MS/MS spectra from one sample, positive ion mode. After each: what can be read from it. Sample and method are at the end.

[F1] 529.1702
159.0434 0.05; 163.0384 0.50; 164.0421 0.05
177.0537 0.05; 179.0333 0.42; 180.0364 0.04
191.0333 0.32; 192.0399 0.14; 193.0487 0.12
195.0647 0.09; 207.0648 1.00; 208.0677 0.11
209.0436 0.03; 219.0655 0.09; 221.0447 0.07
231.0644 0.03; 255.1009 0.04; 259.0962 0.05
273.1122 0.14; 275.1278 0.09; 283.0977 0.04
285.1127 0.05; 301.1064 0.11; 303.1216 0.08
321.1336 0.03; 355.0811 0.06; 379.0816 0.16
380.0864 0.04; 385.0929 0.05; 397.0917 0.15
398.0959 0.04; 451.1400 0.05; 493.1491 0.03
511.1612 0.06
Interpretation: Tentatively COc1c(C)c2c(c(O)c1CC=C(C)CCC(=O)OC1c3cc(O)cc(O)c3C(=O)OC1(C)O)C(=O)OC2 (C27H28O11, [M+H]+). It comes off at 3.9 min.
Peaks: 159.0434 = C10H7O2+; 163.0384 = C9H7O3+; 177.0537 = C10H9O3+; 179.0333 = C9H7O4+; 191.0333 = C10H7O4+; 193.0487 = C10H9O4+; 195.0647 = C10H11O4+; 207.0648 = C11H11O4+; 219.0655 = C12H11O4+; 221.0447 = C11H9O5+; 255.1009 = C16H15O3+; 259.0962 = C15H15O4+; 273.1122 = C16H17O4+; 275.1278 = C16H19O4+; 301.1064 = C17H17O5+; 303.1216 = C17H19O5+; 355.0811 = C19H15O7+; 379.0816 = C21H15O7+; 397.0917 = C21H17O8+
Possible structures for C27H28O11 [M+H]+ (probability): 0.67 COc1c(C)c2c(c(O)c1CC=C(C)CCC(=O)OC1c3cc(O)cc(O)c3C(=O)OC1(C)O)C(=O)OC2; 0.33 none of these

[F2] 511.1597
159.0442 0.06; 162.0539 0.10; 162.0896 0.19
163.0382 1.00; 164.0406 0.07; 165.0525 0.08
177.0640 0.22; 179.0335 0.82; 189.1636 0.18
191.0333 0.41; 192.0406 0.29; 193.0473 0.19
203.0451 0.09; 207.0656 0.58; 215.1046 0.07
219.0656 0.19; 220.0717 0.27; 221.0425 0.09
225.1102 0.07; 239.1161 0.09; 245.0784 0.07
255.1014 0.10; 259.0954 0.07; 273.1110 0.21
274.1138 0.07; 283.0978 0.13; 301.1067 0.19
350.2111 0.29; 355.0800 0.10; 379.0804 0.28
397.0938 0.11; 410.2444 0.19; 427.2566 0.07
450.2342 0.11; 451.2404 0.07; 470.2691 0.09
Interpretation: Tentative composition C27H27O10+. It comes off at 3.9 min.
Peaks: 159.0442 = C10H7O2+; 163.0382 = C9H7O3+; 179.0335 = C9H7O4+; 191.0333 = C10H7O4+; 192.0406 = C10H8O4+•; 220.0717 = C12H12O4+•; 221.0425 = C11H9O5+; 225.1102 = C12H17O4+; 255.1014 = C16H15O3+; 259.0954 = C15H15O4+; 273.1110 = C16H17O4+; 301.1067 = C17H17O5+; 355.0800 = C19H15O7+; 379.0804 = C21H15O7+
Possible structures for C27H28O11 [M+H-H2O]+ (probability): 0.21 COc1c(C)c2c(c(O)c1CC=C(C)CCC(=O)OC1c3cc(O)cc(O)c3C(=O)OC1(C)O)C(=O)OC2; 0.79 none of these

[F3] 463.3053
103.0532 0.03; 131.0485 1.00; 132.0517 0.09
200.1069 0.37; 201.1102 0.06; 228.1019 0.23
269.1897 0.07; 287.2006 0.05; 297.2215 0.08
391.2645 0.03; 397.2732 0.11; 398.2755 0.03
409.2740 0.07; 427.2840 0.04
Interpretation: Tentative composition C27H43O6+. Another ion of the same compound would help confirm this. It comes off at 3.9 min.
Peaks: 131.0485 = C9H7O+; 269.1897 = C19H25O+; 287.2006 = C19H27O2+; 297.2215 = C21H29O+; 397.2732 = C26H37O3+ (CH6O3 lost); 409.2740 = C27H37O3+ (3 H2O lost)

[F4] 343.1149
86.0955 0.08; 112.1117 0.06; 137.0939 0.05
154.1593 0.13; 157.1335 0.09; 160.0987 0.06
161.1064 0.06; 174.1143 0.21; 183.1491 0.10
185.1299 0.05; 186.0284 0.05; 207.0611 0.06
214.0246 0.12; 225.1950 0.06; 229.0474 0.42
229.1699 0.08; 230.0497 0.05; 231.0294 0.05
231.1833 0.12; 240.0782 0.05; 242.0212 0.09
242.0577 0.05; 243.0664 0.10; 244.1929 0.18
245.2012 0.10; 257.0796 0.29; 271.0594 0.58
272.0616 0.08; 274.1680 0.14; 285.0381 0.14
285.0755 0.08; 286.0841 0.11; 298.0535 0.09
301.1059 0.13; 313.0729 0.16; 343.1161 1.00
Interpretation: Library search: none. No confident formula. Small ions: 161.1064 C10H13N2+, 157.1335 C8H17N2O+, 112.1117 C7H14N+, 86.0955 C5H12N+. It comes off at 4.0 min.

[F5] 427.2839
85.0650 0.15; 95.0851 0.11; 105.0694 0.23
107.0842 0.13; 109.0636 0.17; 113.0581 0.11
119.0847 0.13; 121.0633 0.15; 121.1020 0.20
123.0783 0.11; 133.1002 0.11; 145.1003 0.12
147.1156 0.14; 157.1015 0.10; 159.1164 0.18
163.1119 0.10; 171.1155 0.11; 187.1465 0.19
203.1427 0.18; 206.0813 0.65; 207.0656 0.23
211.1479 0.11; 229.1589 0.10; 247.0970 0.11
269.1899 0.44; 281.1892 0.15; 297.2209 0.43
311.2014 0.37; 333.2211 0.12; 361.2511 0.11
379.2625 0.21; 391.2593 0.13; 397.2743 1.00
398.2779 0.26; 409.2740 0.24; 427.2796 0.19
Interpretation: Tentative composition C27H39O4+. It comes off at 4.1 min.
Peaks: 85.0650 = C5H9O+; 95.0851 = C7H11+; 105.0694 = C8H9+; 107.0842 = C8H11+; 109.0636 = C7H9O+; 119.0847 = C9H11+; 133.1002 = C10H13+; 145.1003 = C11H13+; 147.1156 = C11H15+; 157.1015 = C12H13+; 159.1164 = C12H15+; 163.1119 = C11H15O+; 171.1155 = C13H15+; 187.1465 = C14H19+; 203.1427 = C14H19O+; 211.1479 = C16H19+; 229.1589 = C16H21O+; 269.1899 = C19H25O+; 281.1892 = C20H25O+; 297.2209 = C21H29O+; 333.2211 = C24H29O+ (C3H10O3 lost); 361.2511 = C26H33O+ (CH6O3 lost); 379.2625 = C26H35O2+ (CH4O2 lost); 397.2743 = C26H37O3+ (CH2O lost); 409.2740 = C27H37O3+ (H2O lost); 427.2796 = precursor
Possible structures for C27H38O4 [M+H]+ (probability): 0.14 Azafrin, CC(C=CC=C(C)C=CC1(O)C(C)(C)CCCC1(C)O)=CC=CC=C(C)C=CC(=O)O; 0.86 none of these

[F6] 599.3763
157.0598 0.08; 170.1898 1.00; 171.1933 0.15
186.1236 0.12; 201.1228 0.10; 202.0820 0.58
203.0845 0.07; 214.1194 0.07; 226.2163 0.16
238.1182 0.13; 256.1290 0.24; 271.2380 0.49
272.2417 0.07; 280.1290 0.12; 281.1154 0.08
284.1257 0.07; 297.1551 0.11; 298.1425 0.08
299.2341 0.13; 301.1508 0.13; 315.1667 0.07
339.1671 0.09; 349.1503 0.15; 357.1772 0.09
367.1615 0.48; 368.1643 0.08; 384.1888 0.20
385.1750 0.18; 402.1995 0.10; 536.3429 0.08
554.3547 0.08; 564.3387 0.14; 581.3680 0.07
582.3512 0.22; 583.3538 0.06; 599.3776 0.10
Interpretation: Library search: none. Candidate ion formulas, none certain: C31H52N4NaO6+ (score 0.11, explains 91%). Losses from the precursor: H2O + NH3 to 564.3387. Small ions: 170.1898 C11H24N+, 157.0598 C6H9N2O3+. It comes off at 4.2 min.

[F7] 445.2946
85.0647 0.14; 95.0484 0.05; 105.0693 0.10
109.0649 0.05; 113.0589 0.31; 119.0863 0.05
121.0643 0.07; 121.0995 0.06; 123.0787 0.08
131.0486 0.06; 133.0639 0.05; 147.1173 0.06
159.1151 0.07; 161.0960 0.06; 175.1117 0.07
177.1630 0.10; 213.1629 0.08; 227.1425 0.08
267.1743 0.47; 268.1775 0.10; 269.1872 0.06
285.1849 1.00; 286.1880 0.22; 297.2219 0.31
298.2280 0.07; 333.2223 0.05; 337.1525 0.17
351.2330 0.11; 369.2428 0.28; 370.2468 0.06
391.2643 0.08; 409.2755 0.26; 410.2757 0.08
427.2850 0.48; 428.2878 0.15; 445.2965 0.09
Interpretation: Tentative composition C27H41O5+. This scan alone may not settle the call. It comes off at 4.2 min.
Peaks: 85.0647 = C5H9O+; 95.0484 = C6H7O+; 105.0693 = C8H9+; 109.0649 = C7H9O+; 113.0589 = C6H9O2+; 121.0643 = C8H9O+; 131.0486 = C9H7O+; 133.0639 = C9H9O+; 161.0960 = C11H13O+; 175.1117 = C12H15O+; 177.1630 = C13H21+; 213.1629 = C16H21+; 227.1425 = C16H19O+; 267.1743 = C19H23O+; 285.1849 = C19H25O2+; 369.2428 = C24H33O3+ (C3H8O2 lost); 445.2965 = precursor

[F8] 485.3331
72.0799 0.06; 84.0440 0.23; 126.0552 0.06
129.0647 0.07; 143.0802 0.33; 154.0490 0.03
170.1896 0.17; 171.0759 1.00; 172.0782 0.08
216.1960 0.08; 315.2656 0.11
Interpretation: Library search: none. Candidate ion formulas, none certain: C24H45N4O6+ (score 0.13, explains 85%). Small ions: 171.0759 C7H11N2O3+, 170.1896 C11H24N+, 143.0802 C6H11N2O2+, 129.0647 C5H9N2O2+, 126.0552 C6H8NO2+, 84.0440 C4H6NO+, 72.0799 C4H10N+. It comes off at 4.3 min.

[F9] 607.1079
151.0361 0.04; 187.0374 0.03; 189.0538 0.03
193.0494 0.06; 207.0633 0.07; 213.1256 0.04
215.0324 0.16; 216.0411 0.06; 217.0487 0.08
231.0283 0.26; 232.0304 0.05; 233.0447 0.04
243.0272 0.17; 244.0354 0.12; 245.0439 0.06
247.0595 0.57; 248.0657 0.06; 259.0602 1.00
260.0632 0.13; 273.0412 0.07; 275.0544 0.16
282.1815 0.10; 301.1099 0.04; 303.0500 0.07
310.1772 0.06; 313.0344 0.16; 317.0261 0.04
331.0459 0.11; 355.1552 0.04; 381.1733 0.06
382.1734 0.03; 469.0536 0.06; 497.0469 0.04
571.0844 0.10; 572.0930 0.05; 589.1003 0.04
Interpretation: [M+H]+ of C30H22O14; probably Xanthoepocin 130120, COC12OC1(C13OC1(OC)C(=O)c1cc4cc(C)oc(=O)c4c(O)c1C3O)C(O)c1c(cc3cc(C)oc(=O)c3c1O)C2=O or a near isomer. It comes off at 4.3 min.
Peaks: 193.0494 = C10H9O4+; 215.0324 = C12H7O4+; 217.0487 = C12H9O4+; 231.0283 = C12H7O5+; 243.0272 = C13H7O5+; 244.0354 = C13H8O5+•; 245.0439 = C13H9O5+; 247.0595 = C13H11O5+; 259.0602 = C14H11O5+; 275.0544 = C14H11O6+; 303.0500 = C15H11O7+; 313.0344 = C16H9O7+; 571.0844 = C30H19O12+ (2 H2O lost)
Possible structures for C30H22O14 [M+H]+ (probability): 0.33 Xanthoepocin 130120, COC12OC1(C13OC1(OC)C(=O)c1cc4cc(C)oc(=O)c4c(O)c1C3O)C(O)c1c(cc3cc(C)oc(=O)c3c1O)C2=O; 0.22 Diaporine, COC12OC1(C13OC1(OC)C(=O)c1cc4oc(C)cc(=O)c4c(O)c1C3O)C(O)c1c(cc3oc(C)cc(=O)c3c1O)C2=O; 0.45 none of these

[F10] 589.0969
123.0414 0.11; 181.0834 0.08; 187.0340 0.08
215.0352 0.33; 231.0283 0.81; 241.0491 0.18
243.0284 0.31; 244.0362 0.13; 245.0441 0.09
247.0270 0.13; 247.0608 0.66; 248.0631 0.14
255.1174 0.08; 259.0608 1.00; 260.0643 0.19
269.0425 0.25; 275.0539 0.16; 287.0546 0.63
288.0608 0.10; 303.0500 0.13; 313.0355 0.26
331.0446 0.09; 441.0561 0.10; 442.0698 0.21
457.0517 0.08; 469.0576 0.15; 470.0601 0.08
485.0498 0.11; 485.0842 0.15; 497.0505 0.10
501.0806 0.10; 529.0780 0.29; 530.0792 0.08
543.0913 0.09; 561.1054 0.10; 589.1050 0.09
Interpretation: Composition C30H21O13+; not identified further. Another ion of the same compound would help confirm this. It comes off at 4.3 min.

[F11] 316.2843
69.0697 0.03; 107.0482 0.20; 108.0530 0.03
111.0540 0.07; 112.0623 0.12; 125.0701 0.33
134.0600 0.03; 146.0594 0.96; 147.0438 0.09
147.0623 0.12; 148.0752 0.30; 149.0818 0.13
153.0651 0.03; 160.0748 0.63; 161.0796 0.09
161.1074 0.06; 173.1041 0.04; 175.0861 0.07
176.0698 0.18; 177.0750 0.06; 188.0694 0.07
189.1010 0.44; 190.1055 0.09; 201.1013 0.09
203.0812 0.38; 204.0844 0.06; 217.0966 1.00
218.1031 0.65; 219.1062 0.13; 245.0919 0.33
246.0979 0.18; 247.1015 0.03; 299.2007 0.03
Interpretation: Tentative composition C18H38NO3+. This scan alone may not settle the call. Much of the strong signal is not assigned to this ion. It comes off at 4.3 min.

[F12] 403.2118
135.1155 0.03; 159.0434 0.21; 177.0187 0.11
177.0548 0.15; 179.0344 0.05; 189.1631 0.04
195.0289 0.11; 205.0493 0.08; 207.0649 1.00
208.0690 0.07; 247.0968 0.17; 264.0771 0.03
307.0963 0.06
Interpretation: Ion C23H31O6+, likely [M+H]+ of C23H30O6; structure open. It comes off at 4.4 min.
Peaks: 159.0434 = C10H7O2+; 177.0548 = C10H9O3+; 189.1631 = C14H21+; 195.0289 = C9H7O5+; 205.0493 = C11H9O4+; 207.0649 = C11H11O4+; 247.0968 = C14H15O4+
Possible structures for C23H30O6 [M+H]+ (probability): 0.07 CCC=C(C)CC(CC(C)=CCc1c(O)c2c(c(C)c1OC)COC2=O)C(=O)O; 0.05 COc1c(C)c2c(c(O)c1CC=C(C)CCC(=O)OC1CCCCC1)C(=O)OC2; 0.04 CCOC(=O)C1CCCCC1C(C)=CCc1c(O)c2c(c(C)c1OC)COC2=O; 0.03 COc1c(C)c2c(c(O)c1CC=C(C)CCCCC(C)=CCC(=O)O)C(=O)OC2 (in silico); 0.81 none of these

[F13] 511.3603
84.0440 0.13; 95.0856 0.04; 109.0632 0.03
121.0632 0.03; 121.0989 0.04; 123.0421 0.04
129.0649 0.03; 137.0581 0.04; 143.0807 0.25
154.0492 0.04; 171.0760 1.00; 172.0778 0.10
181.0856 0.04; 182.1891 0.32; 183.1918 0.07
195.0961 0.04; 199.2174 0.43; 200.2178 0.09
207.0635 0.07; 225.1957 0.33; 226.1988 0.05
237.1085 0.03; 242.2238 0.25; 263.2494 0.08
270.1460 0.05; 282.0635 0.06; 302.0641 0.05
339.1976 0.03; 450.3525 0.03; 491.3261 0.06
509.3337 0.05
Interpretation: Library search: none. No confident formula. Small ions: 171.0760 C7H11N2O3+, 143.0807 C6H11N2O2+, 84.0440 C4H6NO+. It comes off at 4.4 min.

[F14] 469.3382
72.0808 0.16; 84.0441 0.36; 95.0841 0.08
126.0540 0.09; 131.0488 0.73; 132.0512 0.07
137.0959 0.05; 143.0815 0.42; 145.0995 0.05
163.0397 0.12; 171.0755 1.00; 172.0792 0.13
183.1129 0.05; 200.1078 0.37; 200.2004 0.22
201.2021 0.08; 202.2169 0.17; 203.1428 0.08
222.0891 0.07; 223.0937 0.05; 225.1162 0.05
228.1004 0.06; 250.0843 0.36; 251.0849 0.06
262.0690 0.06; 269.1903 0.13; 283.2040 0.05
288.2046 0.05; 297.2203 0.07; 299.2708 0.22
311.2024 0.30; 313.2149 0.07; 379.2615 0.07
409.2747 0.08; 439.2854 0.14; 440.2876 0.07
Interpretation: Tentative composition C24H45N4O5+. This scan alone may not settle the call. It comes off at 4.4 min.
Peaks: 72.0808 = C4H10N+; 84.0441 = C4H6NO+; 126.0540 = C6H8NO2+; 131.0488 = C9H7O+; 137.0959 = C9H13O+; 143.0815 = C6H11N2O2+; 171.0755 = C7H11N2O3+; 183.1129 = C9H15N2O2+; 200.2004 = C12H26NO+; 203.1428 = C14H19O+; 228.1004 = C14H14NO2+; 297.2203 = C21H29O+; 299.2708 = C22H35+; 313.2149 = C21H29O2+

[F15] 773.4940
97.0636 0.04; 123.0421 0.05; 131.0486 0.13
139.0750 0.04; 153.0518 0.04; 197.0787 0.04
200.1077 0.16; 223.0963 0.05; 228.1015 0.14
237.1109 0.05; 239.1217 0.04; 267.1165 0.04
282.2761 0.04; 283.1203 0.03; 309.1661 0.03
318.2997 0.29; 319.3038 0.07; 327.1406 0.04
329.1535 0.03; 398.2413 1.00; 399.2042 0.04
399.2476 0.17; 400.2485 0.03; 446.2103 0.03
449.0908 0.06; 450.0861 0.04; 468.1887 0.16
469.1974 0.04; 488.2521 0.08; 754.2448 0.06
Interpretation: Tentatively CC(C)(C)C(=O)Nc1cc(NC(=O)C(C)(C)C)cc(NC(=O)C(C)(C)C)c1 (C21H33N3O3, [2M+Na]+). Likely class: Benzene and substituted derivatives. Another ion of the same compound would help confirm this. It comes off at 4.5 min.
Peaks: 131.0486 = C9H7O+; 228.1015 = C14H14NO2+; 318.2997 = C18H40NO3+

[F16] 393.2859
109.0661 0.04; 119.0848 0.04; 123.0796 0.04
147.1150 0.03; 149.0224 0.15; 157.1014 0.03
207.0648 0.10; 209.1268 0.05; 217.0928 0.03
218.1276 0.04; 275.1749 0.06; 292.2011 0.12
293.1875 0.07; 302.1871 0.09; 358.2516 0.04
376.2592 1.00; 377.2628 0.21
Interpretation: Tentatively CC(C)(C)C(=O)Nc1cc(NC(=O)C(C)(C)C)cc(NC(=O)C(C)(C)C)c1 (C21H33N3O3, [M+NH4]+). Likely class: Benzene and substituted derivatives. It comes off at 4.5 min.
Peaks: 123.0796 = C8H11O+; 149.0224 = C8H5O3+; 209.1268 = C11H17N2O2+; 218.1276 = C12H16N3O+; 275.1749 = C16H23N2O2+; 292.2011 = C16H26N3O2+; 376.2592 = C21H34N3O3+ (NH3 lost)
Possible structures for C21H33N3O3 [M+NH4]+ (probability): 0.62 CC(C)(C)C(=O)Nc1cc(NC(=O)C(C)(C)C)cc(NC(=O)C(C)(C)C)c1; 0.05 N-[3,5-bis(2-methylbutanoylamino)phenyl]-2-methylbutanamide, CCC(C)C(=O)Nc1cc(NC(=O)C(C)CC)cc(NC(=O)C(C)CC)c1; 0.33 none of these

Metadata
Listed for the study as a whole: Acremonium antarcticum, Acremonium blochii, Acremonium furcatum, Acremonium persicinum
Mass spectrometer: impact HD
Preparation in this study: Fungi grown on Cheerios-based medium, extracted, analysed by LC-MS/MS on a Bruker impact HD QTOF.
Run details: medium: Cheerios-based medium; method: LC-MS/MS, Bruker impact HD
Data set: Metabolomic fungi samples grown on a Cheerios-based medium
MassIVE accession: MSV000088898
